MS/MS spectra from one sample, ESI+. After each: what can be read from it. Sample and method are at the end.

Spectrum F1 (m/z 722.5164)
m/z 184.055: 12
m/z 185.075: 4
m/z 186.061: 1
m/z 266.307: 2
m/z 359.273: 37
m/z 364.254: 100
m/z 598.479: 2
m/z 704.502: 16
Ion formula probably C41H73NO7P+. A better scan would help confirm this. Confidence 0.82. Retention 19.1 min.
Peaks: 359.273 C20H40O3P+

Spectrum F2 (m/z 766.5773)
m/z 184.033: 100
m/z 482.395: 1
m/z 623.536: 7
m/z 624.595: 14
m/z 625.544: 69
Ion formula probably C44H81NO7P+. A better scan would help confirm this. Confidence 0.72. Retention 18.9 min.
Peaks: 624.595 C39H78NO4+

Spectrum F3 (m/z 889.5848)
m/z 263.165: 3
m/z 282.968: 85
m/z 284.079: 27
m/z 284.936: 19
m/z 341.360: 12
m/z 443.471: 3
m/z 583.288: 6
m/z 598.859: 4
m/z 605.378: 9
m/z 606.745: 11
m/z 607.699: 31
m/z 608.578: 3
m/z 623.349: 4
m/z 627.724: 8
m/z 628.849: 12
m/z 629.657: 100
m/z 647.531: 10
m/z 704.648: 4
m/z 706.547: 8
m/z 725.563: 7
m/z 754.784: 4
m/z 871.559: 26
Ion formula probably C47H86O13P+. A better scan would help confirm this. Retention 18.6 min.

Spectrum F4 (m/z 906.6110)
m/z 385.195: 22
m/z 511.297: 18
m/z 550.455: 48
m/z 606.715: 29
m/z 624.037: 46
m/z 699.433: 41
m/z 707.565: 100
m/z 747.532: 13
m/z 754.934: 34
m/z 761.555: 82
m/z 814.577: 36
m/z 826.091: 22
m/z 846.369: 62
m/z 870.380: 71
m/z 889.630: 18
A weak lead: PI O-38:4;O, C47H85O13P, [M+NH4]+. Retention 18.6 min.

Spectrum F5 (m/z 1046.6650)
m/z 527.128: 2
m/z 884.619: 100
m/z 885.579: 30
Ion formula probably C52H97NNaO18+. This ion alone may not settle the call. Retention 18.0 min.

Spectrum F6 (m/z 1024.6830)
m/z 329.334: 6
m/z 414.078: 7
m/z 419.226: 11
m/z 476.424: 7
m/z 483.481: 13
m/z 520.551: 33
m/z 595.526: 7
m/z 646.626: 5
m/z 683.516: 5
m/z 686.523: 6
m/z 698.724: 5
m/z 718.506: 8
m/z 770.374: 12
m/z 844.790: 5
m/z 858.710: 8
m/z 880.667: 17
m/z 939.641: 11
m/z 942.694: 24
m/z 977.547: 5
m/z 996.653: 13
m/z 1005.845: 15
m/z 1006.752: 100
Ion formula probably C52H98NO18+. A better scan would help confirm this. Retention 18.0 min.

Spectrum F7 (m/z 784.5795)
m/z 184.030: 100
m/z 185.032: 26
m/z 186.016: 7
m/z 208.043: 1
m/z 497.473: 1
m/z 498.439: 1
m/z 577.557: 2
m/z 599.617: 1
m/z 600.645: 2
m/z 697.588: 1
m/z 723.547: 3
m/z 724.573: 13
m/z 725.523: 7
Ion formula probably C44H81NO8P+. What was isolated is the M+2 isotope of that ion. Retention 19.0 min.

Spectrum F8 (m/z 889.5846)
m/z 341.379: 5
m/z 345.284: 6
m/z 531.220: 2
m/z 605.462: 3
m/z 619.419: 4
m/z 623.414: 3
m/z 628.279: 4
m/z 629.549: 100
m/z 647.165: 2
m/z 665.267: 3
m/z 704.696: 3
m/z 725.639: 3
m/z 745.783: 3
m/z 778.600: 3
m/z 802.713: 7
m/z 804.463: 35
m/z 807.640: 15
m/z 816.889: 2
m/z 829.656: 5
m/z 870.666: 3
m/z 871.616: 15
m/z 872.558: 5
Ion formula probably C47H86O13P+. Retention 18.1 min.

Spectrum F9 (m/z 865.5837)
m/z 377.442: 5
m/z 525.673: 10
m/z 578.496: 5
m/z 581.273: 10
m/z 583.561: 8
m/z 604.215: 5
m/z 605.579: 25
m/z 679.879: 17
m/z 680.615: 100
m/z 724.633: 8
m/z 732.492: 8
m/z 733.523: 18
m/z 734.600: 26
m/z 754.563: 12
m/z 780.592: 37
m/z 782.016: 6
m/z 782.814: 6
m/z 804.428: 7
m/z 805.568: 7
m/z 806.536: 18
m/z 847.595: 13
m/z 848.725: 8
Ion formula probably C45H86O13P+. This ion alone may not settle the call. Retention 18.8 min.

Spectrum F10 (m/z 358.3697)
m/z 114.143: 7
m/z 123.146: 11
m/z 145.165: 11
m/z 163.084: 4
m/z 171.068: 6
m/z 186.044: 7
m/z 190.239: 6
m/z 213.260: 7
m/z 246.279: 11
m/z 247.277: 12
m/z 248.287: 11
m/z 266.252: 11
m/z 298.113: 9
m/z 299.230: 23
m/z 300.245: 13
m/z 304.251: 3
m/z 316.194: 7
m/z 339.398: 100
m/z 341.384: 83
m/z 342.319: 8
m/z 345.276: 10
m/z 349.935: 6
Ion formula probably C22H48NO2+. Some main peaks are unassigned, so the spectrum may be mixed. Retention 18.0 min.

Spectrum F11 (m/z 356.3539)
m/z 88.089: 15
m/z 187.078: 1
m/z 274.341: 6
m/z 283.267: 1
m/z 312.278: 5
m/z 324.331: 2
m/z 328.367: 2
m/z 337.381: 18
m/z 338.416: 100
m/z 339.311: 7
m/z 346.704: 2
Ion formula probably C22H46NO2+. Some main peaks are unassigned, so the spectrum may be mixed. Retention 18.3 min.

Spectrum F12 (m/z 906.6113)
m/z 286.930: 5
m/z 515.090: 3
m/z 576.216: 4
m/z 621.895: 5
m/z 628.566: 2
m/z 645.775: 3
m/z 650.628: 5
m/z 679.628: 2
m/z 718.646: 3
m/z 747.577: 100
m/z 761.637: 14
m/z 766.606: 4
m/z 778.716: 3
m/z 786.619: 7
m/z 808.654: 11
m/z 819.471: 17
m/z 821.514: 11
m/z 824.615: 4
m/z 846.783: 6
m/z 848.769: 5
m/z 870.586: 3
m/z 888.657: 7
Ion formula probably C47H89NO13P+. A better scan would help confirm this. Retention 18.2 min.

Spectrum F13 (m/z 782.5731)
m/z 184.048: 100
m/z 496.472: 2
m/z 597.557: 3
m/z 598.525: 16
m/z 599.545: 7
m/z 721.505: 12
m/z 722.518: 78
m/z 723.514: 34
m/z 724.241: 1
Ion formula probably C44H81NO8P+. Retention 19.0 min.

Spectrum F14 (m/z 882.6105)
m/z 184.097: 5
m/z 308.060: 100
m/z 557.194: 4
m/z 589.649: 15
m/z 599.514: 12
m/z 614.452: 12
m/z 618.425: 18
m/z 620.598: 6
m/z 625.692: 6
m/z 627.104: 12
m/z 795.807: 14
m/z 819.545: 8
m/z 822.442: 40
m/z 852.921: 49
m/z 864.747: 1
Ion formula probably C45H89NO13P+. This ion alone may not settle the call. Retention 18.9 min.

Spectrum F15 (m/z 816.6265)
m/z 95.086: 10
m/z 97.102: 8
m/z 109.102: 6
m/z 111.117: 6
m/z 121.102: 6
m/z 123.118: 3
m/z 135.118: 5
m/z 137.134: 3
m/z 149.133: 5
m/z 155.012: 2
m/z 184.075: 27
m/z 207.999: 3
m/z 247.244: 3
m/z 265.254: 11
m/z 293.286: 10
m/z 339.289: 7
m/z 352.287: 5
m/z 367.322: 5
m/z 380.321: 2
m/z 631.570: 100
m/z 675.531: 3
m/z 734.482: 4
Low-mass fragments fit 149.133 C11H17+, 121.102 C9H13+, 111.117 C8H15+, 109.102 C8H13+, 97.102 C7H13+, 95.086 C7H11+. Retention 19.1 min.

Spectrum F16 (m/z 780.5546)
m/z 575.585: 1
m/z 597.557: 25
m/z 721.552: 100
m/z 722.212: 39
The ion is C42H80NNaO8P+. A better scan would help confirm this. Retention 18.9 min.

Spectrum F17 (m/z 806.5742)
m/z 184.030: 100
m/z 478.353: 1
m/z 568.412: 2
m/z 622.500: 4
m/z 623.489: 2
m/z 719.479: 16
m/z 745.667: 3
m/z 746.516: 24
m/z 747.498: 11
A weak lead: PC 38:6, C46H80NO8P, [M+H]+. A better scan would help confirm this. Confidence 0.66. Retention 18.3 min.
Peaks: 184.030 C8H9O3P+•; 746.516 C43H73NO7P+; 747.498 C43H72O8P+

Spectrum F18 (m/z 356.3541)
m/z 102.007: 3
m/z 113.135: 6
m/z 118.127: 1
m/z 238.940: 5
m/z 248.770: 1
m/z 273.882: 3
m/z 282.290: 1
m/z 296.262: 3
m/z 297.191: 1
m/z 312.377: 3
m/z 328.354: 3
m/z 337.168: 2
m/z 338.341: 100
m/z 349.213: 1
Ion formula probably C22H46NO2+. Retention 17.8 min.

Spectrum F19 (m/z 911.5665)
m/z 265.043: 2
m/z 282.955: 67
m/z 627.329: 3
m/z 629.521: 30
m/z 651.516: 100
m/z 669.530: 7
Ion C47H85NaO13P+, likely [M+Na]+ of C47H85O13P; structure open. A better scan would help confirm this. Confidence 0.76. Retention 18.1 min.

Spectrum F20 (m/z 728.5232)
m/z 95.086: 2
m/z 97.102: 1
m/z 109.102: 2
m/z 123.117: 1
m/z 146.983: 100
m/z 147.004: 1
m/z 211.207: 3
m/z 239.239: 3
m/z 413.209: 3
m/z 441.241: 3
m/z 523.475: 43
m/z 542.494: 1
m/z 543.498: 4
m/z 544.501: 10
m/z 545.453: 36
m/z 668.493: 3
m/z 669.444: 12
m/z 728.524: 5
Ion C38H76NNaO8P+, likely [M+Na]+ of C38H76NO8P; structure open. Class: Glycerophospholipids. Confidence 0.90. Retention 18.5 min.
Peaks: 146.983 C2H5NaO4P+; 523.475 C33H63O4+; 728.524 precursor

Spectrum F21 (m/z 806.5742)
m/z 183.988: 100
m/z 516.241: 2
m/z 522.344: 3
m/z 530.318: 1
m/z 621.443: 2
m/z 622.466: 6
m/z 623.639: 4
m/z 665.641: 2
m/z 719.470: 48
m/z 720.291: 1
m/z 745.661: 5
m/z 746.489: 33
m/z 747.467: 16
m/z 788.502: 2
Ion formula probably C46H81NO8P+. Retention 17.9 min.

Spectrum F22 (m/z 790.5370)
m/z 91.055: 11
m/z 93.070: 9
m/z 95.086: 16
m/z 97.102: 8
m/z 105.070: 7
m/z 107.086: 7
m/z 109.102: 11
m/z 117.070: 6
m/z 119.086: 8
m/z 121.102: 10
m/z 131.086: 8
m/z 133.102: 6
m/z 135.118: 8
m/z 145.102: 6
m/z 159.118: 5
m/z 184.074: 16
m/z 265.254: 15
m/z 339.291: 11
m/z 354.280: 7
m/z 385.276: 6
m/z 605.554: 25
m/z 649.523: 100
Low-mass fragments fit 145.102 C11H13+, 135.118 C10H15+, 133.102 C10H13+, 131.086 C10H11+, 121.102 C9H13+, 119.086 C9H11+, 117.070 C9H9+, 109.102 C8H13+, 107.086 C8H11+, 105.070 C8H9+, 97.102 C7H13+, 95.086 C7H11+, 93.070 C7H9+, 91.055 C7H7+. Retention 19.0 min.

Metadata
Source: Homo sapiens
Mass spectrometer: LTQ Orbitrap Velos
Sample: strain: HEK293T; treatment: GFP plasmid; material: cells; time: 48 h
Dataset: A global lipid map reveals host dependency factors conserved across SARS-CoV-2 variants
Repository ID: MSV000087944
